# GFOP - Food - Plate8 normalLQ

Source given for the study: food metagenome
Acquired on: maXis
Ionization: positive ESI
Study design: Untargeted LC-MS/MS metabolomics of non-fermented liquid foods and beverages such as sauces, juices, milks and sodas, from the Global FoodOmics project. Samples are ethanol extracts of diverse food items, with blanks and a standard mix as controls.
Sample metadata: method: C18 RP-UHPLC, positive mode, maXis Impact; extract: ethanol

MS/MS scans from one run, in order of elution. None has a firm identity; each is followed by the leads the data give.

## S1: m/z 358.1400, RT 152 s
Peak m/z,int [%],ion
295.1059,4,
285.1231,14,C16H17N2O3+ (C2H3NO2 lost)
249.0980,3,
230.1014,2,
229.0956,22,C13H13N2O2+ (C5H7NO3 lost)
212.0691,2,
206.0510,2,
188.0688,6,C11H10NO2+ (C7H10N2O3 lost)
183.0916,16,C12H11N2+ (C6H9NO5 lost)
179.0706,4,
168.0790,15,C12H10N+ (C6H10N2O5 lost)
163.0371,3,
158.0950,3,
157.0839,10,
156.0798,100,C11H10N+
146.0591,5,C9H8NO+
144.0789,4,
138.0612,2,
137.0595,41,C8H9O2+
129.0681,5,
127.0393,3,
85.0274,2,
Interpretation: Tentative composition C18H20N3O5+.

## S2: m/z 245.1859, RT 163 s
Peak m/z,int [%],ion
243.2888,6,
228.0988,7,
210.0864,6,
182.0963,51,
172.1111,43,
169.0791,7,
168.0797,32,
167.0711,39,
157.0845,16,C8H13O3+ (C4H12N2 lost)
144.0794,15,
143.0701,7,C7H11O3+ (C5H14N2 lost)
131.0480,22,C9H7O+ (C3H18N2O2 lost)
130.0642,13,C9H8N+ (C3H17NO3 lost)
121.0642,6,C8H9O+ (C4H16N2O2 lost)
107.0494,48,C7H7O+ (C5H18N2O2 lost)
105.0697,9,C8H9+ (C4H16N2O3 lost)
105.0427,7,
104.0574,13,
103.0537,100,C8H7+ (C4H18N2O3 lost)
96.0441,42,C5H6NO+ (C7H19NO2 lost)
86.0970,17,C5H12N+ (C7H13NO3 lost)
79.0547,15,C6H7+ (C6H18N2O3 lost)
Interpretation: Tentative composition C12H25N2O3+. This spectrum alone may not be enough to confirm it.

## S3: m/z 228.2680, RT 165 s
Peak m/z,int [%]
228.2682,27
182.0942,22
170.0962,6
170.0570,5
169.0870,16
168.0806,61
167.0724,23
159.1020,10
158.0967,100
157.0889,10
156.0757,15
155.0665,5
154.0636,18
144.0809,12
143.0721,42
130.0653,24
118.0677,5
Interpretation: No confident match or formula.

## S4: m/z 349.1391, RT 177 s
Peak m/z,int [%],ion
331.1287,85,C17H19N2O5+ (H2O lost)
329.1119,46,
311.1016,41,
301.1183,37,C16H17N2O4+ (CH4O2 lost)
283.1073,33,C16H15N2O3+ (CH6O3 lost)
254.0797,100,C15H12NO3+ (C2H9NO3 lost)
243.0766,24,C13H11N2O3+ (C4H10O3 lost)
236.0706,36,C15H10NO2+ (C2H11NO4 lost)
230.1151,35,
222.0790,24,C14H10N2O+•
212.1048,29,
211.0859,59,C13H11N2O+ (C4H10O5 lost)
208.0760,83,C14H10NO+ (C3H11NO5 lost)
197.0702,26,C12H9N2O+ (C5H12O5 lost)
193.0793,26,
180.0787,34,
171.0892,26,
170.0605,44,
169.0772,26,
168.0785,24,
144.0793,26,C10H10N+
130.0645,29,C9H8N+
Interpretation: Likely formula C17H20N2O6 ([M+H]+, ion C17H21N2O6+).

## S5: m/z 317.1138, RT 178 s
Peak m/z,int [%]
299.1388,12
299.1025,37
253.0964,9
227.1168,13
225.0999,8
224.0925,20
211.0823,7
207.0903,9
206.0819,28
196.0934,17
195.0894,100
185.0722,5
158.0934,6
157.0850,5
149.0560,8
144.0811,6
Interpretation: Likely formula C16H16N2O5 ([M+H]+, ion C16H17N2O5+).

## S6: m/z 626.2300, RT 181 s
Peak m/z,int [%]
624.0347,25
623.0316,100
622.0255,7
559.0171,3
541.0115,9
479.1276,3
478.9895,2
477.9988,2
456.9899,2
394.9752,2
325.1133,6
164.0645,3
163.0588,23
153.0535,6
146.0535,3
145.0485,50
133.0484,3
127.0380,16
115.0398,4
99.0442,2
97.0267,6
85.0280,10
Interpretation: Likely formula C25H36O17 ([M+NH4]+, ion C25H40NO17+). Some main peaks are unassigned, so the spectrum may be mixed.

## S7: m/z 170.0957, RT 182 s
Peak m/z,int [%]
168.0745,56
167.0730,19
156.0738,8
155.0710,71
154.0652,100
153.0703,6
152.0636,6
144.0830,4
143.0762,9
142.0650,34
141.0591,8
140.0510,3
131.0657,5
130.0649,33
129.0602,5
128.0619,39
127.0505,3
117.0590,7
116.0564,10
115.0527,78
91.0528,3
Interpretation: Tentative composition C12H12N+. This ion alone may not settle the call.

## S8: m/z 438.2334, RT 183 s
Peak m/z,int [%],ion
435.1816,2,
278.1875,1,
277.1812,10,
276.1810,64,C13H26NO5+ (C6H10O5 lost)
259.1715,7,
258.1699,36,C13H24NO4+ (C6H12O6 lost)
238.1417,1,
230.1747,6,C12H24NO3+
213.1692,2,
212.1631,15,C12H22NO2+
187.1229,2,
170.0982,2,
145.0503,1,
135.0847,6,
134.0807,100,C5H12NO3+
125.0951,4,C8H13O+
117.0549,4,
116.0703,4,
97.1008,3,
88.0750,2,
70.0657,1,
Interpretation: Tentative composition C19H36NO10+. Likely class: Fatty Acyls.

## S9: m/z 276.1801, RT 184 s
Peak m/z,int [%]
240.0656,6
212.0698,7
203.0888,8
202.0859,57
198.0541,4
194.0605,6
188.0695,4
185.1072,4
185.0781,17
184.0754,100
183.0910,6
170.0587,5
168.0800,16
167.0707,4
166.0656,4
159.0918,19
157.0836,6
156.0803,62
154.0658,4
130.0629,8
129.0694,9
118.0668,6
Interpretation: No annotation.

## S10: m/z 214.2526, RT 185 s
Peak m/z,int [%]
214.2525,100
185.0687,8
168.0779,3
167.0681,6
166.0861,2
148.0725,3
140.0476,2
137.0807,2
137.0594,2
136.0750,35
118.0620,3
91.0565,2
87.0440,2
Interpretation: Tentative composition C14H32N+.

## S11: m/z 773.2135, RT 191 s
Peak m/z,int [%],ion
467.1116,2,
466.1053,10,
465.1029,41,C21H21O12+
427.1221,3,
411.1637,3,
387.1971,2,
305.0528,2,
304.0525,15,
303.0500,100,C15H11O7+
227.1279,6,C12H19O4+
225.1474,6,C13H21O3+
209.1190,3,
208.1423,5,
207.1371,24,C13H19O2+
189.1256,2,
165.1278,2,
161.1328,3,
149.0965,2,
129.0556,3,
123.0812,2,
113.0595,2,
85.0284,3,
Interpretation: [M+H]+ of C33H40O21; a weak lead is CC1OC(OCC2OC(Oc3cc(O)c4c(=O)c(OC5OC(CO)C(O)C(O)C5O)c(-c5ccc(O)c(O)c5)oc4c3)C(O)C(O)C2O)C(O)C(O)C1O or something close to it. Likely class: Flavonoids.

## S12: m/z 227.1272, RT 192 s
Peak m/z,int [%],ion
199.0933,11,
198.0901,100,
191.1056,19,C12H15O2+ (2 H2O lost)
170.0936,15,
167.1061,16,C10H15O2+ (C2H4O2 lost)
167.0702,11,C9H11O3+ (C3H8O lost)
163.1109,12,C11H15O+ (CH2O2 + H2O lost)
156.0795,19,
149.0948,74,C10H13O+ (C2H6O3 lost)
145.1025,33,
144.0811,12,
131.0849,71,C10H11+ (C2H8O4 lost)
129.0693,13,C10H9+ (C2H10O4 lost)
123.0806,11,C8H11O+ (C4H8O3 lost)
121.1007,20,C9H13+ (C3H6O4 lost)
121.0635,24,C8H9O+ (C4H10O3 lost)
119.0847,18,C9H11+ (C3H8O4 lost)
107.0846,26,C8H11+ (C4H8O4 lost)
105.0695,18,C8H9+ (C4H10O4 lost)
95.0484,12,C6H7O+ (C6H12O3 lost)
93.0697,18,C7H9+ (C5H10O4 lost)
91.0531,11,C7H7+ (C5H12O4 lost)
Interpretation: Tentatively 12-hydroxyjasmonic acid, O=C(O)CC1CCC(=O)C1CC=CCCO (C12H18O4, [M+H]+). Likely class: Fatty Acyls.
Chance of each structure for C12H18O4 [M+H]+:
12-hydroxyjasmonic acid, O=C(O)CC1CCC(=O)C1CC=CCCO: 0.52
4'-hydroxyjasmonic acid, CC(O)C=CCC1C(=O)CCC1CC(=O)O: 0.07
8-hydroxyjasmonic acid, CCC=CC(O)C1C(=O)CCC1CC(=O)O: 0.03
not listed: 0.38

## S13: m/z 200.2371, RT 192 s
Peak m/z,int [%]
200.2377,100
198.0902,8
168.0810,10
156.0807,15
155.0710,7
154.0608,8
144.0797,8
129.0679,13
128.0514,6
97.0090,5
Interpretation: Tentative composition C13H30N+.

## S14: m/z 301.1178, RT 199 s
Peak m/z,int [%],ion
286.1249,8,
285.1223,63,
284.1096,13,
283.1071,100,C16H15N2O3+ (H2O lost)
265.0992,16,
247.0872,22,
241.0957,19,C14H13N2O2+ (C2H4O2 lost)
240.0847,8,
239.0816,36,C14H11N2O2+ (C2H6O2 lost)
237.1016,15,C15H13N2O+ (CH2O2 + H2O lost)
236.0941,9,
235.0864,21,C15H11N2O+ (CH6O3 lost)
223.0847,8,C14H11N2O+ (C2H6O3 lost)
222.0789,10,C14H10N2O+•
213.1013,23,C13H13N2O+ (C3H4O3 lost)
213.0645,8,C12H9N2O2+ (C4H8O2 lost)
212.0874,13,
211.0857,74,C13H11N2O+ (C3H6O3 lost)
186.0720,11,
185.0697,47,C11H9N2O+ (C5H8O3 lost)
169.0766,12,
167.0601,18,C11H7N2+ (C5H10O4 lost)
Interpretation: Tentatively 3,4,5-trihydroxy-1-(9H-pyrido[3,4-b]indol-1-yl)pentan-1-one, O=C(CC(O)C(O)CO)c1nccc2c1[nH]c1ccccc12 (C16H16N2O4, [M+H]+). Likely class: Harmala alkaloids.
Chance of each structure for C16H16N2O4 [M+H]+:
3,4,5-trihydroxy-1-(9H-pyrido[3,4-b]indol-1-yl)pentan-1-one, O=C(CC(O)C(O)CO)c1nccc2c1[nH]c1ccccc12: 0.51
not listed: 0.49

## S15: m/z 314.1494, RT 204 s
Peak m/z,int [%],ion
283.1092,9,
241.1320,9,C15H17N2O+ (C2H3NO2 lost)
240.1012,44,C15H14NO2+ (C2H6N2O lost)
235.0845,8,C15H11N2O+ (C2H9NO2 lost)
229.0951,32,C13H13N2O2+ (C4H7NO lost)
223.0955,9,
222.0903,21,C15H12NO+ (C2H8N2O2 lost)
211.0903,14,
208.0740,24,C14H10NO+ (C3H10N2O2 lost)
195.0993,11,
194.0933,32,
193.0873,88,C14H11N+•
192.0776,8,
183.0922,37,
181.0857,15,
180.0814,35,
168.0795,37,C12H10N+ (C5H10N2O3 lost)
157.0819,9,
156.0797,100,C11H10N+ (C6H10N2O3 lost)
144.0792,14,C10H10N+ (C7H10N2O3 lost)
130.0652,20,C9H8N+ (C8H12N2O3 lost)
129.0698,10,C10H9+ (C7H11N3O3 lost)
Interpretation: Likely formula C17H19N3O3 ([M+H]+, ion C17H20N3O3+).

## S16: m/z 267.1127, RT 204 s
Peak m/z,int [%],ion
267.1118,100,precursor
250.1075,2,
249.1014,10,C16H13N2O+ (H2O lost)
239.0829,5,
224.0885,2,
223.0861,20,C14H11N2O+ (C2H4O lost)
221.1071,8,C15H13N2+ (CH2O2 lost)
220.1327,2,
212.0908,3,
211.0870,18,
208.0957,2,
207.0904,4,C14H11N2+ (C2H4O2 lost)
206.0827,6,C14H10N2+•
193.0757,3,C13H9N2+ (C3H6O2 lost)
192.0667,2,C13H8N2+•
185.0719,3,
169.0744,4,C11H9N2+ (C5H6O2 lost)
168.0636,3,
148.0739,2,
147.1013,2,
146.0968,12,
119.0717,2,
Interpretation: Likely formula C16H14N2O2 ([M+H]+, ion C16H15N2O2+). This scan alone may not settle the call.

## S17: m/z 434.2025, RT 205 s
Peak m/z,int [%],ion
431.1874,11,
397.1338,5,
307.1098,5,
274.0785,15,
273.0740,100,
228.0657,6,C13H10NO3+
214.2530,5,
177.0528,8,C10H9O3+
177.0099,6,
153.0167,27,C7H5O4+
147.0429,20,C9H7O2+
146.0488,6,
145.0486,48,C6H9O4+
133.0486,19,C5H9O4+
127.0375,19,C6H7O3+
120.0787,5,
115.0378,12,C5H7O3+
114.0541,8,
105.0701,6,C8H9+
97.0292,13,
85.0282,24,C4H5O2+
73.0272,9,C3H5O2+
Interpretation: The ion is C19H32NO10+. Likely class: Organooxygen compounds.

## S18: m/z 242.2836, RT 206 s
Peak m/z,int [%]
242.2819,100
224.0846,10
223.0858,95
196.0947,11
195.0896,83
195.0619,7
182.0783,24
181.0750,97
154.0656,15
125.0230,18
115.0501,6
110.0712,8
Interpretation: Tentative composition C16H36N+. Some main peaks are unassigned, so the spectrum may be mixed.

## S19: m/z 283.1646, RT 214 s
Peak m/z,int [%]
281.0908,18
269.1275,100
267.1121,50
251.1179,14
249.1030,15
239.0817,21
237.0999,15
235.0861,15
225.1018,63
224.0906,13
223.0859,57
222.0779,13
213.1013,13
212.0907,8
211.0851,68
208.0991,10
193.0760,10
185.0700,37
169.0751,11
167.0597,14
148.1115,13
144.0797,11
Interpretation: Fragments with one fitting formula: 148.1115 C10H14N+.

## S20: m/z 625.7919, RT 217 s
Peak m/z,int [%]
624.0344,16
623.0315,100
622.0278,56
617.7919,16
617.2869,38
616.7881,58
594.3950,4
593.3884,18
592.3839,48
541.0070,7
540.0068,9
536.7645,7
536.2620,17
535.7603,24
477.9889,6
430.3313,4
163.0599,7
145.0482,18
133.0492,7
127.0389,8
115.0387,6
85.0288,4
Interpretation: Fragments with one fitting formula: 127.0389 C6H7O3+, 115.0387 C5H7O3+.

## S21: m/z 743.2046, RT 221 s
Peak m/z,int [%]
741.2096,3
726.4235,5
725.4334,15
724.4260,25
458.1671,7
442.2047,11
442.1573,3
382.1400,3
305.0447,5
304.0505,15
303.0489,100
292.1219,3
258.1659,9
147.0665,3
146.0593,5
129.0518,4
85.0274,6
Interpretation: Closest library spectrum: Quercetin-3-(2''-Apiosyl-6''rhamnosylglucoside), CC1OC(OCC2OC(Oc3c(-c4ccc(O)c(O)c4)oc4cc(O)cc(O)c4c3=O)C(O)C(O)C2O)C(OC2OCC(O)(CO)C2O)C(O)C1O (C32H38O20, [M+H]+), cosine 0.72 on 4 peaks; too weak to name it. Fragments with one fitting formula: 85.0274 C4H5O2+.

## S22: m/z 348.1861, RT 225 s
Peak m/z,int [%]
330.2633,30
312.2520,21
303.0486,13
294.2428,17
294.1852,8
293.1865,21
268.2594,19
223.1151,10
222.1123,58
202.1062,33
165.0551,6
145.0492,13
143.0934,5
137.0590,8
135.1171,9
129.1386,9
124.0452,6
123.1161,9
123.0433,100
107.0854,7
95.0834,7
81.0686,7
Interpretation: Fragments with one fitting formula: 135.1171 C10H15+, 129.1386 C7H17N2+, 123.1161 C9H15+, 107.0854 C8H11+, 81.0686 C6H9+.
